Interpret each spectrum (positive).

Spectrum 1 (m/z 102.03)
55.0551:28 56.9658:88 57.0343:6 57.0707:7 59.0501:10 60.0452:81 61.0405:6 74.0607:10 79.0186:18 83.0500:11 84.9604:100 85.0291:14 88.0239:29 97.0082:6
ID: Low-mass fragments fit 85.0291 C4H5O2+, 57.0343 C3H5O+. Retention time: 20 s. Collision energy 30.

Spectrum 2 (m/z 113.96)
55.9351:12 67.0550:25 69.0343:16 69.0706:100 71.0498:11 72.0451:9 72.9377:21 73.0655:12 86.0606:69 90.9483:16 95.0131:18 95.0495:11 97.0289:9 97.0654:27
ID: No confident match or formula. Retention time: 21 s. Collision energy 30.

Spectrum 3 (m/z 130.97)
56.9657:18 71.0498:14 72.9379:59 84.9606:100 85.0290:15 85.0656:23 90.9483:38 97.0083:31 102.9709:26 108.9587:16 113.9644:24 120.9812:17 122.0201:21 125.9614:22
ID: Unknown. Retention time: 24 s. Collision energy 30.

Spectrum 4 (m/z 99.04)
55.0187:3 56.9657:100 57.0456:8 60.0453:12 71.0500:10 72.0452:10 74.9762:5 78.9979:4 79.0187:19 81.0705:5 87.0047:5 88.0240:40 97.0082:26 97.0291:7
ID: Unknown. Retention time: 25 s. Collision energy 30.

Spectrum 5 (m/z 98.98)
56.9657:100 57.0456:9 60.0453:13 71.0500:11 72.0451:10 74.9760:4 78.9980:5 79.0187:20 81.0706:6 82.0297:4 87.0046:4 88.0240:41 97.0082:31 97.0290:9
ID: No confident match or formula. Retention time: 25 s. Collision energy 30.

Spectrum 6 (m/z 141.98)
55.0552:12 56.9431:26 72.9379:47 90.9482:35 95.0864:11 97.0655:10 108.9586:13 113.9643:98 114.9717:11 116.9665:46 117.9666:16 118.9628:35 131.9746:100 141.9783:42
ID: Reads as inorganic or metal-containing ion. Confidence 0.80. The spectrum may be mixed. Retention time: 26 s. Collision energy 30.

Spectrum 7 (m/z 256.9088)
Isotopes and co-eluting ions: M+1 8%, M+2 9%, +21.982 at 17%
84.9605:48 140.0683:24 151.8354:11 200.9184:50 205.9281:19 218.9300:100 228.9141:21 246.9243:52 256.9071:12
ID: Reads as inorganic or metal-containing ion. Confidence 0.80. Retention time: 26 s. Collision energy 30.

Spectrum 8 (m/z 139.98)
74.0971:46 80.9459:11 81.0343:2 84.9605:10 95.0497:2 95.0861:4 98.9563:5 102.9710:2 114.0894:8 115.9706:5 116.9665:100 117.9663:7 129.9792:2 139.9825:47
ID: Reads as inorganic or metal-containing ion. Confidence 0.80. The spectrum may be mixed. Retention time: 27 s. Collision energy 30.

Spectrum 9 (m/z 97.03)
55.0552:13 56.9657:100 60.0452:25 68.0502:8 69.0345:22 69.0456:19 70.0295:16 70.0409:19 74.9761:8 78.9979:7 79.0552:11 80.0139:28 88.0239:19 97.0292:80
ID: Low-mass fragments fit 69.0345 C4H5O+. The spectrum may be mixed. Retention time: 27 s. Collision energy 30.

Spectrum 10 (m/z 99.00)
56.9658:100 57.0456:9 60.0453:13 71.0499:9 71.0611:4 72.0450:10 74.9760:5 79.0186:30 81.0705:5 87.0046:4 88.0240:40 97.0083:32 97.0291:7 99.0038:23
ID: No confident match or formula. Retention time: 28 s. Collision energy 30.

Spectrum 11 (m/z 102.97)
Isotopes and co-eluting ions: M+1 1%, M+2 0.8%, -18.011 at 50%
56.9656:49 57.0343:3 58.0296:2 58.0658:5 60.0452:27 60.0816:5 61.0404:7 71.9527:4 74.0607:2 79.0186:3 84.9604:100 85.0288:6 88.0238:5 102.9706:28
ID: Reads as inorganic or metal-containing ion. Confidence 0.80. Retention time: 28 s. Collision energy 30.

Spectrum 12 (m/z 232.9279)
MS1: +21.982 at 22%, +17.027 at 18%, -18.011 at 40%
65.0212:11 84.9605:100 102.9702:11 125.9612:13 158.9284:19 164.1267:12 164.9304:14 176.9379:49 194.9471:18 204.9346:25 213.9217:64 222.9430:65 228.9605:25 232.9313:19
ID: Reads as inorganic or metal-containing ion. Confidence 0.80. Retention time: 28 s. Collision energy 30.

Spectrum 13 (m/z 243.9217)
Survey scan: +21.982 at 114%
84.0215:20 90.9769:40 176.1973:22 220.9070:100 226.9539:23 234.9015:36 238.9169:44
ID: Reads as inorganic or metal-containing ion. Confidence 0.65. Retention time: 28 s. Collision energy 30.

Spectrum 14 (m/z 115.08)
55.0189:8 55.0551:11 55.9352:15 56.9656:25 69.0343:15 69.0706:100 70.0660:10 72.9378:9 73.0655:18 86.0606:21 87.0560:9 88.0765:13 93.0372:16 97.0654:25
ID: Not annotated. The spectrum may be mixed. Retention time: 29 s. Collision energy 30.

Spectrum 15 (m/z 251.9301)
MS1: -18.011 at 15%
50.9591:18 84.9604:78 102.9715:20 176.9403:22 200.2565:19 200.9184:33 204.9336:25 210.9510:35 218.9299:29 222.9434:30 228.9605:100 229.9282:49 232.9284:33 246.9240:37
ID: Reads as inorganic or metal-containing ion. Confidence 0.80. Retention time: 29 s. Collision energy 30.

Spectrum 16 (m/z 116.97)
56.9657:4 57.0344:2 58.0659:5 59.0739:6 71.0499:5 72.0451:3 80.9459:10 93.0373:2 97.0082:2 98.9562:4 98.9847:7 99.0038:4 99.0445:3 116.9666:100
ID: Not annotated. The spectrum may be mixed. Retention time: 29 s. Collision energy 30.

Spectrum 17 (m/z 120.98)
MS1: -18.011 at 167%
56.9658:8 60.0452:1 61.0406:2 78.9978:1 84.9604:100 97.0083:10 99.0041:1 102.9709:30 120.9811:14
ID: Reads as calcium adduct ion (CaCH5O4+). Confidence 0.56. Retention time: 30 s. Collision energy 30.

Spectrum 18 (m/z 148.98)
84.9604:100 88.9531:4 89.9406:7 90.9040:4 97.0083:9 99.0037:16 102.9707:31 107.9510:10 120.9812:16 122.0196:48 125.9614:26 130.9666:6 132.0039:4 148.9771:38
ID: Reads as inorganic or metal-containing ion. Confidence 0.80. Retention time: 30 s. Collision energy 30.

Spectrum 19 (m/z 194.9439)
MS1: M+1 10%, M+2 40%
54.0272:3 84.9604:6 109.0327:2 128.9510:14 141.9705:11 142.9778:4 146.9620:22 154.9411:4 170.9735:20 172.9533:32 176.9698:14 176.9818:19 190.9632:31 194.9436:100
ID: Reads as inorganic or metal-containing ion. Confidence 0.80. Retention time: 30 s. Collision energy 30.

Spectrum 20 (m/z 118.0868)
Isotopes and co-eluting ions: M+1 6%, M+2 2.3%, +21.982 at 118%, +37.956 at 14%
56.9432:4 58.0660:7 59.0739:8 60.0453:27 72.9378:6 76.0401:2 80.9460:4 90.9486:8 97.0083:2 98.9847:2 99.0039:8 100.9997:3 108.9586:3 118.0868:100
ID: Low-mass fragments fit 76.0401 C2H6NO2+, 60.0453 C2H6NO+, 58.0660 C3H8N+. Retention time: 31 s. Collision energy 30.

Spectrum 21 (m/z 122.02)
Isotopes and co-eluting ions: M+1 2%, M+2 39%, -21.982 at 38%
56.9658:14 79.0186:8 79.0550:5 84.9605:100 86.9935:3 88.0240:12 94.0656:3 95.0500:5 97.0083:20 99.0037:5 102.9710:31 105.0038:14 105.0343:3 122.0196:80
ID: Not annotated. Retention time: 31 s. Collision energy 30.

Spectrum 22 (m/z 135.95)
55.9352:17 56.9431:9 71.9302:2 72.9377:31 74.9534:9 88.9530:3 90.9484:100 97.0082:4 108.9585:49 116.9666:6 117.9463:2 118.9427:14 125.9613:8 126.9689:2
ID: Reads as inorganic or metal-containing ion. Confidence 0.80. Retention time: 32 s. Collision energy 30.

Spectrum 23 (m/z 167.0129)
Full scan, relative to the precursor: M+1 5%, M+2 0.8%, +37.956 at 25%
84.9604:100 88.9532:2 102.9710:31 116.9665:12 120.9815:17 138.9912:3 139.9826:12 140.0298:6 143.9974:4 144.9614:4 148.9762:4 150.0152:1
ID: Reads as inorganic or metal-containing ion. Confidence 0.80. Retention time: 33 s. Collision energy 30.

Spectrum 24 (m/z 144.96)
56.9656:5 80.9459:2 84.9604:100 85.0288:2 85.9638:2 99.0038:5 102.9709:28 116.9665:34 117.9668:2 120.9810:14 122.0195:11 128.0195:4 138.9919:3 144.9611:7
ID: Reads as inorganic or metal-containing ion. Confidence 0.80. The spectrum may be mixed. Retention time: 33 s. Collision energy 30.

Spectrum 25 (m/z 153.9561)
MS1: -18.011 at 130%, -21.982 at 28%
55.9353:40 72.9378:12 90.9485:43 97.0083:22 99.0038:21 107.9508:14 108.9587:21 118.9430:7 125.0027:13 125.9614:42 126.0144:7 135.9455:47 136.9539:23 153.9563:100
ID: Reads as inorganic or metal-containing ion. Confidence 0.80. Retention time: 34 s. Collision energy 30.

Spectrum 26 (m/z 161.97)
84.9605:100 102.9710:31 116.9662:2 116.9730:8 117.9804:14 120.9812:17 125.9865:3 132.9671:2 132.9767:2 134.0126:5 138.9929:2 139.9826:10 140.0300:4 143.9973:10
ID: Reads as inorganic or metal-containing ion. Confidence 0.80. The spectrum may be mixed. Retention time: 34 s. Collision energy 30.

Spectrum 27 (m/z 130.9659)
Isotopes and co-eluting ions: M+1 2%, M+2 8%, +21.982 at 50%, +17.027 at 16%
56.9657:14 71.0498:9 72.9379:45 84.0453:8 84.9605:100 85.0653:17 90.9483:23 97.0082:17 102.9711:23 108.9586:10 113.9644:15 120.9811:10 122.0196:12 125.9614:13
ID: Reads as inorganic or metal-containing ion. Confidence 0.80. Retention time: 35 s. Collision energy 30.

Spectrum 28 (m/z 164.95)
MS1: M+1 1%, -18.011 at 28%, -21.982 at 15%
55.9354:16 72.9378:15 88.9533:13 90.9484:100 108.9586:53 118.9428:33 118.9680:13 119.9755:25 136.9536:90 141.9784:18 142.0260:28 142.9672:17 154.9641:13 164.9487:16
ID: Reads as inorganic or metal-containing ion. Confidence 0.80. Retention time: 35 s. Collision energy 30.

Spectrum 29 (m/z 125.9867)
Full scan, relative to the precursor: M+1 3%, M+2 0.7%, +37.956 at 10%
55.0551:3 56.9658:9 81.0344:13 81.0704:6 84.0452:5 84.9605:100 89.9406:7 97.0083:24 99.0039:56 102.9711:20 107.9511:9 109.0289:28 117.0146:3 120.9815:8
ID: Reads as inorganic or metal-containing ion. Confidence 0.80. Retention time: 35 s. Collision energy 30.

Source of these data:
Source: Zea mays
Acquired on: Thermo Q Exactive Orbitrap
Treatment: control temperature (normal day / normal night)
Method: positive mode
Material: Maize kernel
Time: 16 days after pollination
Run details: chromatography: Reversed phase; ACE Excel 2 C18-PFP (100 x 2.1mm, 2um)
Dataset: 2014 Biotron Experiment Metabolites
